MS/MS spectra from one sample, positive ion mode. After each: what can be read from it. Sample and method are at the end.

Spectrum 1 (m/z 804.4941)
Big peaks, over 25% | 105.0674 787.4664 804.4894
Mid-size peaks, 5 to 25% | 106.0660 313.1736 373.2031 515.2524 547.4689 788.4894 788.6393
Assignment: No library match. No confident formula. Precursor loses NH3 to 787.4664. It comes off at 1427 s.

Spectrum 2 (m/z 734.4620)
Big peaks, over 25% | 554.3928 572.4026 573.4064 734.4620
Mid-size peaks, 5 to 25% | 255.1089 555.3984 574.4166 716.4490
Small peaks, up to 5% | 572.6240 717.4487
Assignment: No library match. Ranked ion formulas (unconfirmed): C44H64NO8+ (86% of fragment height); C39H64N3O10+ (90% of fragment height). Precursor loses C6H10O5 to 572.4026, C6H12O6 to 554.3928. It comes off at 1433 s.

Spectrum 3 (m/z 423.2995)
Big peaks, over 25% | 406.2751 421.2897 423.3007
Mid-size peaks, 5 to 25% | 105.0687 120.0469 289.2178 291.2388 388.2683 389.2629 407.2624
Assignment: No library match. Ranked ion formulas (unconfirmed): C22H39N4O4+ (63% of fragment height). Precursor loses NH3 to 406.2751. It comes off at 1439 s.

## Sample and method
Organisms in the study include: Salinispora, Pseudomonas stutzeri, Pseudomonas plecoglossicida, Bacillus velezensis
MS platform: micrOTOF-Q II
Preparation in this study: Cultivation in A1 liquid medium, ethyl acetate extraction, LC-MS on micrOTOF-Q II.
Study design: Marine bacterial isolates were grown in A1 liquid medium and extracted with ethyl acetate for molecular networking. The runs cover different isolates plus a medium control.
Material: culture extract
Medium: A1 liquid medium
Extract: ethyl acetate
Data set: Dataset Creation from GNPS Molcular Networking - LOTE03
